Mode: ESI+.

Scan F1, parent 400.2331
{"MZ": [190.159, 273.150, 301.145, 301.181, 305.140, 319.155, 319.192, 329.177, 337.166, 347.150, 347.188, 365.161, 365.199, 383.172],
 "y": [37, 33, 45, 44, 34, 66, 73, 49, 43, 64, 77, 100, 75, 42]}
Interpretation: No annotation. RT = 5.9 min

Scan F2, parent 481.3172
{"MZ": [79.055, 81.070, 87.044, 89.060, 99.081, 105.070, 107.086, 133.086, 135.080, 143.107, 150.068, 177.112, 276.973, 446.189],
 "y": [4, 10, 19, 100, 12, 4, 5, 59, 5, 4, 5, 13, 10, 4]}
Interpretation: Low-mass fragments fit 133.086 C6H13O3+, 99.081 C6H11O+, 89.060 C4H9O2+, 87.044 C4H7O2+, 81.070 C6H9+. Candidate ion formulas, none certain: C27H45O7+, score 0.31. RT = 5.9 min

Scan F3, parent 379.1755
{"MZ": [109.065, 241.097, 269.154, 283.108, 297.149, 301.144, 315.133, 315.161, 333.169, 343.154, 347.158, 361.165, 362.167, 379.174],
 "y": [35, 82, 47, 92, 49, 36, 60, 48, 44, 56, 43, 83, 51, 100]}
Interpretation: C20H27O7+; most likely C20H26O7 as [M+H]+. No structure assigned. Confidence 0.97. RT = 6.3 min.
Peaks:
- 109.065 C7H9O+
- 269.154 C18H21O2+ loss of C2H6O5
- 297.149 C19H21O3+ loss of CH6O4
- 301.144 C18H21O4+ loss of C2H6O3
- 333.169 C19H25O5+ loss of CH2O2
- 343.154 C20H23O5+ loss of 2 H2O
- 361.165 C20H25O6+ loss of H2O
- 379.174 C20H27O7+ (precursor)

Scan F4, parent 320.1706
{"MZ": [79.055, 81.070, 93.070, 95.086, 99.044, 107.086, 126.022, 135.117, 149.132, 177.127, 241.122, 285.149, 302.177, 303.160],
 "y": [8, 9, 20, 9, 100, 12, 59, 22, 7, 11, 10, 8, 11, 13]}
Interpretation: Ion formula probably C15H22N5O3+. This spectrum alone may not be enough to confirm it. Confidence 0.52. RT = 6.5 min.
Peaks:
- 79.055 C6H7+
- 81.070 C6H9+
- 93.070 C7H9+
- 95.086 C7H11+
- 99.044 C5H7O2+
- 107.086 C8H11+
- 135.117 C10H15+ loss of C5H7N5O3
- 149.132 C11H17+ loss of C4H5N5O3
- 177.127 C12H17O+ loss of C3H5N5O2

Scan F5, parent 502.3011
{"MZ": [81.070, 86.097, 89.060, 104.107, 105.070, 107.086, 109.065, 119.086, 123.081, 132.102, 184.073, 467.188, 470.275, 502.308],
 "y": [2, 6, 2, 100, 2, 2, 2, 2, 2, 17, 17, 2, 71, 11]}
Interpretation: C25H44NO9+; most likely C25H43NO9 as [M+H]+. No structure assigned. Confidence 0.84. RT = 6.6 min.
Peaks:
- 86.097 C5H12N+
- 104.107 C5H14NO+
- 132.102 C6H14NO2+
- 184.073 C9H12O4+•
- 470.275 C24H40NO8+ loss of CH4O

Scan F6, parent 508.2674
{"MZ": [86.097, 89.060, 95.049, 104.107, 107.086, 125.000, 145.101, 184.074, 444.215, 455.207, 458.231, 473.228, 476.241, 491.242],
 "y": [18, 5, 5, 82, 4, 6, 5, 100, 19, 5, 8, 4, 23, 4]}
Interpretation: Ion formula probably C23H43NO9P+. Confidence 0.56. RT = 6.5 min.
Peaks:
- 86.097 C5H12N+
- 89.060 C4H9O2+
- 95.049 C6H7O+
- 104.107 C5H14NO+
- 107.086 C8H11+
- 125.000 C2H6O4P+
- 145.101 C11H13+
- 184.074 C5H15NO4P+
- 444.215 C21H35NO7P+ loss of C2H8O2
- 458.231 C22H37NO7P+ loss of CH6O2
- 476.241 C22H39NO8P+ loss of CH4O

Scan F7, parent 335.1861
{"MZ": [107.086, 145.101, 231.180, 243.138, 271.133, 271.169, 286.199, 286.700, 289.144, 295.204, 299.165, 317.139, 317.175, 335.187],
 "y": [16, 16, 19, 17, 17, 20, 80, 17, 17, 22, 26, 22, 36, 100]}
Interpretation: Ion formula probably C19H27O5+. Confidence 0.88. RT = 6.4 min.
Peaks:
- 107.086 C8H11+
- 145.101 C11H13+ loss of C8H14O5
- 243.138 C16H19O2+ loss of C3H8O3
- 271.133 C17H19O3+ loss of C2H8O2
- 271.169 C18H23O2+ loss of CH2O2 + H2O
- 289.144 C17H21O4+ loss of C2H6O
- 299.165 C19H23O3+ loss of 2 H2O
- 317.175 C19H25O4+ loss of H2O
- 335.187 C19H27O5+ (precursor)

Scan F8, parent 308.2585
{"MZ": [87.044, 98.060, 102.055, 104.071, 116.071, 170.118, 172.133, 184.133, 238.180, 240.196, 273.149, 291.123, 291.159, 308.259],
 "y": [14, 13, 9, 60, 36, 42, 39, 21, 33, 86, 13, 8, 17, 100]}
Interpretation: Ion formula probably C19H34NO2+. Confidence 0.80. RT = 6.6 min.
Peaks:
- 87.044 C4H7O2+
- 98.060 C5H8NO+
- 102.055 C4H8NO2+
- 104.071 C4H10NO2+
- 116.071 C5H10NO2+ loss of C14H24
- 170.118 C9H16NO2+ loss of C10H18
- 172.133 C9H18NO2+ loss of C10H16
- 184.133 C10H18NO2+ loss of C9H16
- 238.180 C14H24NO2+ loss of C5H10
- 240.196 C14H26NO2+ loss of C5H8
- 308.259 C19H34NO2+ (precursor)

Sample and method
Source given for the study: Ocean Environmental Samples
MS platform: Q Exactive
This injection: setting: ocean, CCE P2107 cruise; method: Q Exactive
Data set: 220420 CCEP2107JA EnvMetabOrbi
